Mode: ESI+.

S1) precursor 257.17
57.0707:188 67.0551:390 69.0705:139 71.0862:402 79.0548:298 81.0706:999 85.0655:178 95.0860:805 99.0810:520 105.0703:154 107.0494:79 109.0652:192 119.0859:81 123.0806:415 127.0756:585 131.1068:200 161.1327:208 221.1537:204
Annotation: Low-mass fragments fit 123.0806 C8H11O+, 109.0652 C7H9O+, 99.0810 C6H11O+, 95.0860 C7H11+, 79.0548 C6H7+. Eluted at 3.0 min.

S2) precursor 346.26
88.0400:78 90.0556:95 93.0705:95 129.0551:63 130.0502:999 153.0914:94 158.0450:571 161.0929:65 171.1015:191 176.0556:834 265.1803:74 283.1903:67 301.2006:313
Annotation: Low-mass fragments fit 171.1015 C9H15O3+, 130.0502 C5H8NO3+, 129.0551 C6H9O3+, 93.0705 C7H9+, 90.0556 C3H8NO2+. Eluted at 3.1 min.

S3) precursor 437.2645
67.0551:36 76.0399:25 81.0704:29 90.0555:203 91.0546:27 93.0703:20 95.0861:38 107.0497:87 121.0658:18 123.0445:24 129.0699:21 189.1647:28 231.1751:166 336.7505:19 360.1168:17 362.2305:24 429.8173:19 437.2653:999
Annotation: Low-mass fragments fit 107.0497 C7H7O+, 95.0861 C7H11+, 91.0546 C7H7+, 90.0555 C3H8NO2+, 81.0704 C6H9+. Eluted at 3.3 min.

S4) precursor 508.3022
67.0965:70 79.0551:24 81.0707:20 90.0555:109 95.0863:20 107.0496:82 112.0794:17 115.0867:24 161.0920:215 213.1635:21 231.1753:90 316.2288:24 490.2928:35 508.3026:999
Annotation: Low-mass fragments fit 115.0867 C5H11N2O+, 107.0496 C7H7O+, 90.0555 C3H8NO2+. Eluted at 3.4 min.

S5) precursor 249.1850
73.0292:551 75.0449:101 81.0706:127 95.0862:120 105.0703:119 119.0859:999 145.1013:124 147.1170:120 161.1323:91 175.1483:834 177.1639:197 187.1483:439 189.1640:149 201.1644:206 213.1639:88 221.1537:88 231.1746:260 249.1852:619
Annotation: Low-mass fragments fit 147.1170 C11H15+, 145.1013 C11H13+, 119.0859 C9H11+, 105.0703 C8H9+, 95.0862 C7H11+. Eluted at 3.5 min.

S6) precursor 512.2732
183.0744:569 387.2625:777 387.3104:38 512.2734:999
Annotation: Unassigned. Eluted at 3.8 min.

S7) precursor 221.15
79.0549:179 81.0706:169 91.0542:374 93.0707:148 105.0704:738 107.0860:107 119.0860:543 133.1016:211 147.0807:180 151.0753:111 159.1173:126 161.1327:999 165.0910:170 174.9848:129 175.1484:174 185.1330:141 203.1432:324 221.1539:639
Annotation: Low-mass fragments fit 81.0706 C6H9+. Eluted at 3.9 min.

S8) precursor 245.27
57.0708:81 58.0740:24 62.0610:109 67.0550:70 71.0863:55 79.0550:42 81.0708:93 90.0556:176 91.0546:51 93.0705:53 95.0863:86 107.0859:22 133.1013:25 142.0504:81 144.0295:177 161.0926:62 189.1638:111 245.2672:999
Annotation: Unknown. Eluted at 3.9 min.

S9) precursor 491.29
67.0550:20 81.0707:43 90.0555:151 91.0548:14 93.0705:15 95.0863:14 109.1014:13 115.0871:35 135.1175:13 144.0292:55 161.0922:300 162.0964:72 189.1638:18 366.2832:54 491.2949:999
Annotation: Low-mass fragments fit 161.0922 C6H13N2O3+, 144.0292 C5H6NO4+, 115.0871 C5H11N2O+, 93.0705 C7H9+, 90.0555 C3H8NO2+. Eluted at 3.9 min.

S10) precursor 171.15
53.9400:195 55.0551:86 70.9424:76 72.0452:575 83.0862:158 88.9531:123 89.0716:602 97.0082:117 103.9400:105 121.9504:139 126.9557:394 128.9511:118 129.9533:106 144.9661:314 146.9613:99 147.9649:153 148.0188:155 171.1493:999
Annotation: Low-mass fragments fit 89.0716 C3H9N2O+, 83.0862 C6H11+. Eluted at 8.4 min.

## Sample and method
Sample origin: Penicillium viridicatum
MS platform: Q Exactive Plus
Study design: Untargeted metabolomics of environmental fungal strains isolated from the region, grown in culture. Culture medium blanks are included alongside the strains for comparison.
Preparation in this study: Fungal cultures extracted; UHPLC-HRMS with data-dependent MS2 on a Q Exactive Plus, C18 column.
Method: UHPLC-HRMS ddMS2 C18 Q Exactive Plus
Project: environmental fungi dataset 01
Keywords: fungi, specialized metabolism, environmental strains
